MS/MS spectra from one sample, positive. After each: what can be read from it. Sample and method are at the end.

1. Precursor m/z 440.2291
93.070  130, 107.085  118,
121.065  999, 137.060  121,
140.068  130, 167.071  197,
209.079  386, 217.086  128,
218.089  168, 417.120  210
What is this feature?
By mass alone: 167.071 C9H11O3+, 121.065 C8H9O+, 107.085 C8H11+, 93.070 C7H9+. Eluted at 206 s.

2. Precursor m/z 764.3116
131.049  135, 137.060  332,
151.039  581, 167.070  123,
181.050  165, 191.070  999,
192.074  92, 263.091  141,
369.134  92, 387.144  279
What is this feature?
[M+NH4]+ of C37H46O16; a weak lead is COc1cc(C2OC(c3cc(OC)c(OC(CO)C(O)c4ccc(OC5OC(CO)C(O)C(O)C5O)c(OC)c4)c(OC)c3)C3COCC23)ccc1O or something close to it. Class: Lignan glycosides. Confidence 0.52. Eluted at 177 s.
Peak assignments: 387.144: C21H23O7+; 369.134: C21H21O6+; 263.091: C14H15O5+; 191.070: C11H11O3+; 181.050: C9H9O4+; 167.070: C9H11O3+; 151.039: C8H7O3+; 137.060: C8H9O2+; 131.049: C9H7O+

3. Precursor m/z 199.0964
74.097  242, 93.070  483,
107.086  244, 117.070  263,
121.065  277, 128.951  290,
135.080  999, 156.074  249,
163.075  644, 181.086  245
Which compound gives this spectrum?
Ion C10H15O4+, likely [M+H]+ of C10H14O4; structure open. Confidence 0.85. Eluted at 143 s.
Peak assignments: 181.086: C10H13O3+ (loss of H2O); 163.075: C10H11O2+ (loss of 2 H2O); 135.080: C9H11O+ (loss of CH2O2 + H2O); 121.065: C8H9O+ (loss of C2H6O3); 117.070: C9H9+ (loss of CH6O4); 107.086: C8H11+ (loss of C2H4O4); 93.070: C7H9+

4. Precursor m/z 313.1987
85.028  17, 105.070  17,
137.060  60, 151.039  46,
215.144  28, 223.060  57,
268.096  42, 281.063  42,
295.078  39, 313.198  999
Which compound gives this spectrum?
By mass alone: 105.070 C8H9+, 85.028 C4H5O2+. Eluted at 140 s.

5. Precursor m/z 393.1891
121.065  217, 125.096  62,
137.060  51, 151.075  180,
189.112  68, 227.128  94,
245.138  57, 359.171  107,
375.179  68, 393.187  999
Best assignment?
Ion C19H30NaO7+, likely [M+Na]+ of C19H30O7; structure open. This ion alone may not settle the call. Confidence 0.87. Eluted at 191 s.
Peak assignments: 393.187: C19H30NaO7+ (precursor); 375.179: C19H28NaO6+ (loss of H2O); 245.138: C12H21O5+; 227.128: C12H19O4+; 189.112: C9H17O4+; 151.075: C9H11O2+; 137.060: C8H9O2+; 125.096: C8H13O+; 121.065: C8H9O+

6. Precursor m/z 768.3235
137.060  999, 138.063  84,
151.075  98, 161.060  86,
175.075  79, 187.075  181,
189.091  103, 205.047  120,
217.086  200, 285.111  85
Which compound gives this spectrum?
Best ion formula, uncertain: C40H50NO14+. This scan alone may not settle the call. Confidence 0.55. Eluted at 186 s.
Peak assignments: 285.111: C17H17O4+; 217.086: C13H13O3+; 189.091: C12H13O2+; 187.075: C12H11O2+; 175.075: C11H11O2+; 161.060: C10H9O2+; 151.075: C9H11O2+; 137.060: C8H9O2+

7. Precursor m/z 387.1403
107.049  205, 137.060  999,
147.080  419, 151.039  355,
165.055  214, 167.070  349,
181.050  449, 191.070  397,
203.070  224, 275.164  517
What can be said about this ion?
By mass alone: 107.049 C7H7O+. Ranked ion formulas (unconfirmed): C17H27N2O4S2+ (score 0.13, explains 81%); C19H24NaO7+ (score 0.11, explains 81%). Eluted at 176 s.

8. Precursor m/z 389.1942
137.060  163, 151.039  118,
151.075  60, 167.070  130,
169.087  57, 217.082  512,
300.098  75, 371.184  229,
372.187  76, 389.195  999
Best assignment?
Best ion formula, uncertain: C20H30NaO6+. Confidence 0.52. Eluted at 175 s.
Peak assignments: 389.195: C20H30NaO6+ (precursor); 371.184: C20H28NaO5+ (loss of H2O); 169.087: C9H13O3+; 167.070: C9H11O3+; 151.075: C9H11O2+; 151.039: C8H7O3+; 137.060: C8H9O2+

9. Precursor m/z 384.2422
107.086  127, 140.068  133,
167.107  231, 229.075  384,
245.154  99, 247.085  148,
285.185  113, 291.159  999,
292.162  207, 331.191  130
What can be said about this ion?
By mass alone: 107.086 C8H11+. Eluted at 176 s.

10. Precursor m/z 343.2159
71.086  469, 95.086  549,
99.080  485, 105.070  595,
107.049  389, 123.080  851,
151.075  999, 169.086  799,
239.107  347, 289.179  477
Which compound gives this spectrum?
By mass alone: 107.049 C7H7O+, 105.070 C8H9+, 95.086 C7H11+, 71.086 C5H11+. Eluted at 203 s.

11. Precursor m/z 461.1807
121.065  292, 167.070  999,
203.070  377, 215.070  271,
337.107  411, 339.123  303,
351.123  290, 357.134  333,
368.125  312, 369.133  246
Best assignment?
Ion C24H29O9+, likely [M+H]+ of C24H28O9; structure open. Confidence 0.87. Eluted at 189 s.
Peak assignments: 369.133: C21H21O6+ (loss of C3H8O3); 368.125: C21H20O6+•; 357.134: C20H21O6+; 351.123: C21H19O5+; 339.123: C20H19O5+; 215.070: C13H11O3+; 203.070: C12H11O3+; 167.070: C9H11O3+; 121.065: C8H9O+

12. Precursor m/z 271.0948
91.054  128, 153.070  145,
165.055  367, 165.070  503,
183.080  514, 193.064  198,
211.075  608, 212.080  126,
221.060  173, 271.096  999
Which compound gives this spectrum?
[M+H]+ of C16H14O4; a weak lead is COc1cc(C=Cc2ccc(O)c(C=O)c2)ccc1O or something close to it. Class: Stilbenes. Confidence 0.50. Eluted at 143 s.
Candidates for C16H14O4 [M+H]+, with the chance of each: COc1cc(C=Cc2ccc(O)c(C=O)c2)ccc1O, p=0.12; COc1cc(C=Cc2ccc(O)cc2)cc(C=O)c1O (in silico), p=0.05; not listed, p=0.83
Peak assignments: 271.096: C16H15O4+ (precursor); 221.060: C15H9O2+ (loss of CH6O2); 211.075: C14H11O2+ (loss of C2H4O2); 193.064: C14H9O+ (loss of C2H6O3); 183.080: C13H11O+ (loss of C3H4O3); 165.070: C13H9+; 165.055: C9H9O3+; 153.070: C12H9+; 91.054: C7H7+

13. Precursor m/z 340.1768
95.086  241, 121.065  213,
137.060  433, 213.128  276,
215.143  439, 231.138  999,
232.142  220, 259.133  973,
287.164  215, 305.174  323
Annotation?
By mass alone: 95.086 C7H11+. Eluted at 195 s.

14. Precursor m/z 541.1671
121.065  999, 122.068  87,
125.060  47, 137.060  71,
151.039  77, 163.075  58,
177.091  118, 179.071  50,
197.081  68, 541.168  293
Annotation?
[M+Na]+ of C26H30O11; a weak lead is COc1cc(C2Oc3c(OC)cc(C=CC=O)cc3C2COC2OC(CO)C(O)C(O)C2O)ccc1O or something close to it. This ion alone may not settle the call. Confidence 0.51. Eluted at 162 s.
Peak assignments: 541.168: C26H30NaO11+ (precursor); 197.081: C10H13O4+; 179.071: C10H11O3+; 177.091: C11H13O2+; 163.075: C10H11O2+; 151.039: C8H7O3+; 137.060: C8H9O2+; 125.060: C7H9O2+; 121.065: C8H9O+

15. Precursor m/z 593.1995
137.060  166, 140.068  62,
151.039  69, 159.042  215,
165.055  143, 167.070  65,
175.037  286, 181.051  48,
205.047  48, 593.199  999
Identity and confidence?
Best ion formula, uncertain: C30H34NaO11+. This scan alone may not settle the call. Confidence 0.70. Eluted at 173 s.
Peak assignments: 593.199: C30H34NaO11+ (precursor); 205.047: C9H10NaO4+; 175.037: C8H8NaO3+; 167.070: C9H11O3+; 165.055: C9H9O3+; 159.042: C8H8NaO2+; 151.039: C8H7O3+; 137.060: C8H9O2+

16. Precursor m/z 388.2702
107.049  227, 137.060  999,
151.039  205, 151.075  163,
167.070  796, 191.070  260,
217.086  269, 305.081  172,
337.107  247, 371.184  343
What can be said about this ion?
Best ion formula, uncertain: C20H38NO6+. This ion alone may not settle the call. Confidence 0.55. Eluted at 205 s.
Peak assignments: 191.070: C11H11O3+; 167.070: C9H11O3+; 151.075: C9H11O2+; 151.039: C8H7O3+; 137.060: C8H9O2+; 107.049: C7H7O+

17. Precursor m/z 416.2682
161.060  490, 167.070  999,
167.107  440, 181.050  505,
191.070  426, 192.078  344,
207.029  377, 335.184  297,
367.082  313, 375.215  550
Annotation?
Unknown. Eluted at 191 s.

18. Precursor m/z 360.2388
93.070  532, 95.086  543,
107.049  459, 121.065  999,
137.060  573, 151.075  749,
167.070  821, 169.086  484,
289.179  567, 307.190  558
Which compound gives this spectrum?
Ion C18H34NO6+, likely [M+NH4]+ of C18H30O6; structure open. Confidence 0.73. Eluted at 196 s.
Peak assignments: 307.190: C18H27O4+ (loss of 2 H2O + NH3); 289.179: C18H25O3+ (loss of H9NO3); 169.086: C9H13O3+; 167.070: C9H11O3+; 151.075: C9H11O2+; 137.060: C8H9O2+; 121.065: C8H9O+; 107.049: C7H7O+; 95.086: C7H11+; 93.070: C7H9+

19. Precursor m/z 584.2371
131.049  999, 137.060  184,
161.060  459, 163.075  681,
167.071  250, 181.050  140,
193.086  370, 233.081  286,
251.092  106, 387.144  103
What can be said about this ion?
Best ion formula, uncertain: C27H38NO13+. This scan alone may not settle the call. Confidence 0.70. Eluted at 141 s.
Peak assignments: 387.144: C21H23O7+; 251.092: C13H15O5+; 233.081: C13H13O4+; 193.086: C11H13O3+; 181.050: C9H9O4+; 167.071: C9H11O3+; 163.075: C10H11O2+; 161.060: C10H9O2+; 137.060: C8H9O2+; 131.049: C9H7O+

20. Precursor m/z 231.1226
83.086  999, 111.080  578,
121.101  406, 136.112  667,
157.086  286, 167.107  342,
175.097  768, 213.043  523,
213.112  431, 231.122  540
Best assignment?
Ion C11H19O5+, likely [M+H]+ of C11H18O5; structure open. Confidence 0.84. Eluted at 133 s.
Candidates for C11H18O5 [M+H]+, with the chance of each: 8-(oxiran-2-ylmethoxy)-8-oxooctanoic acid, O=C(O)CCCCCCC(=O)OCC1CO1, p=0.28; not listed, p=0.72
Peak assignments: 231.122: C11H19O5+ (precursor); 213.112: C11H17O4+ (loss of H2O); 175.097: C8H15O4+ (loss of C3H4O); 167.107: C10H15O2+ (loss of CH2O2 + H2O); 157.086: C8H13O3+ (loss of C3H6O2); 121.101: C9H13+; 111.080: C7H11O+; 83.086: C6H11+

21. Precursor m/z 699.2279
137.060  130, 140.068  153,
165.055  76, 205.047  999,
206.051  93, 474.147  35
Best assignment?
Best ion formula, uncertain: C33H40NaO15+. This ion alone may not settle the call. Confidence 0.60. Eluted at 175 s.
Peak assignments: 205.047: C9H10NaO4+; 165.055: C9H9O3+; 137.060: C8H9O2+

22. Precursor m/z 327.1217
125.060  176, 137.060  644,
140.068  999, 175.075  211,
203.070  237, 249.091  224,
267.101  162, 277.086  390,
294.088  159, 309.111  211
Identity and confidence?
The ion is C19H19O5+. Possibly formed in the source. Confidence 1.00. Eluted at 162 s.
Peak assignments: 309.111: C19H17O4+ (loss of H2O); 294.088: C18H14O4+•; 277.086: C18H13O3+ (loss of CH6O2); 267.101: C17H15O3+ (loss of C2H4O2); 249.091: C17H13O2+ (loss of C2H6O3); 203.070: C12H11O3+; 175.075: C11H11O2+; 137.060: C8H9O2+; 125.060: C7H9O2+

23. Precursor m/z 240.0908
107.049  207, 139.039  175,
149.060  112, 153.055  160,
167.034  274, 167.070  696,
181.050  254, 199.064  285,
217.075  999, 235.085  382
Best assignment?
Probably not a sample metabolite as such: calcium adduct ion, CaC10H18NO3+. Confidence 0.64. Eluted at 138 s.

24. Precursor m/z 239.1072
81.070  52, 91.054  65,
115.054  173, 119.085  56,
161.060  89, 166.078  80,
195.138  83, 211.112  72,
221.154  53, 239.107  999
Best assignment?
Best ion formula, uncertain: C16H15O2+. Confidence 0.78. Eluted at 197 s.
Peak assignments: 239.107: C16H15O2+ (precursor); 211.112: C15H15O+ (loss of CO); 166.078: C13H10+•; 161.060: C10H9O2+ (loss of C6H6); 119.085: C9H11+; 115.054: C9H7+; 91.054: C7H7+; 81.070: C6H9+

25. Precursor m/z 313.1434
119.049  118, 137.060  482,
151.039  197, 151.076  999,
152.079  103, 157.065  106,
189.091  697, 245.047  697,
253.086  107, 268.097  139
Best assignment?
Best ion formula, uncertain: C19H21O4+. Confidence 0.63. Eluted at 147 s.
Peak assignments: 253.086: C16H13O3+ (loss of C3H8O); 189.091: C12H13O2+; 157.065: C11H9O+; 151.076: C9H11O2+; 151.039: C8H7O3+; 137.060: C8H9O2+; 119.049: C8H7O+

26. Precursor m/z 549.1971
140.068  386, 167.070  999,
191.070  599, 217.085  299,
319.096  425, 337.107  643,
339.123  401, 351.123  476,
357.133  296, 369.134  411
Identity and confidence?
[M+H]+ of C27H32O12; a weak lead is COc1cc(C2Oc3c(OC)cc(C=CC=O)cc3C2COC2OC(CO)C(O)C(O)C2O)cc(OC)c1O or something close to it. Class: 2-arylbenzofuran flavonoids. Confidence 0.50. Eluted at 173 s.
Candidates for C27H32O12 [M+H]+, with the chance of each: COc1cc(C2Oc3c(OC)cc(C=CC=O)cc3C2COC2OC(CO)C(O)C(O)C2O)cc(OC)c1O, p=0.29; not listed, p=0.71
Peak assignments: 369.134: C21H21O6+; 357.133: C20H21O6+; 351.123: C21H19O5+; 339.123: C20H19O5+; 337.107: C20H17O5+; 217.085: C13H13O3+; 191.070: C11H11O3+; 167.070: C9H11O3+

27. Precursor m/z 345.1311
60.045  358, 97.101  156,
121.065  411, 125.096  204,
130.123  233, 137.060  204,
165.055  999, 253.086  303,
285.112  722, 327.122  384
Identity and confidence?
Best ion formula, uncertain: C19H21O6+. This scan alone may not settle the call. Confidence 0.81. Eluted at 181 s.
Peak assignments: 327.122: C19H19O5+ (loss of H2O); 285.112: C17H17O4+ (loss of C2H4O2); 253.086: C16H13O3+ (loss of C3H8O3); 165.055: C9H9O3+; 137.060: C8H9O2+; 125.096: C8H13O+; 121.065: C8H9O+; 97.101: C7H13+

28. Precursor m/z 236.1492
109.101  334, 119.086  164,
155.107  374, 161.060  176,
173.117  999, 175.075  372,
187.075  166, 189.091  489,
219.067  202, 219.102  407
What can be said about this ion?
Ion C10H22NO5+, likely [M+NH4]+ of C10H18O5; structure open. This scan alone may not settle the call. Confidence 0.91. Eluted at 148 s.
Candidates for C10H18O5 [M+NH4]+, with the chance of each: 2-Hydroxydecanedioic acid, O=C(O)CCCCCCCC(O)C(=O)O, p=0.29; not listed, p=0.71
Peak assignments: 173.117: C9H17O3+ (loss of CH5NO2); 155.107: C9H15O2+ (loss of CH7NO3); 119.086: C9H11+; 109.101: C8H13+

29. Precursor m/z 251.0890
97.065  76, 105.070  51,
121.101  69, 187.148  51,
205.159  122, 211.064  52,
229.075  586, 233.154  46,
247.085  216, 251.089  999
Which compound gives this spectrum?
By mass alone: 121.101 C9H13+, 105.070 C8H9+, 97.065 C6H9O+. Eluted at 179 s.

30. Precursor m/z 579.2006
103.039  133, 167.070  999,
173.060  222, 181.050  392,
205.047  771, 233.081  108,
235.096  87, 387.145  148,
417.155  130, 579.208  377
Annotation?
By mass alone: 103.039 C4H7O3+. Eluted at 146 s.

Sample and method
Species: Mus musculus
Acquired on: Q Exactive
Study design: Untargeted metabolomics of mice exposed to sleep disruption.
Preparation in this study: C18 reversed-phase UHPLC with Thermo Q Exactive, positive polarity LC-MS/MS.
Strain: C57BL/6N
Method: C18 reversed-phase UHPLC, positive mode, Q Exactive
Treatment: sleep disruption (group not specified)
Dataset: ONR MouseStudy
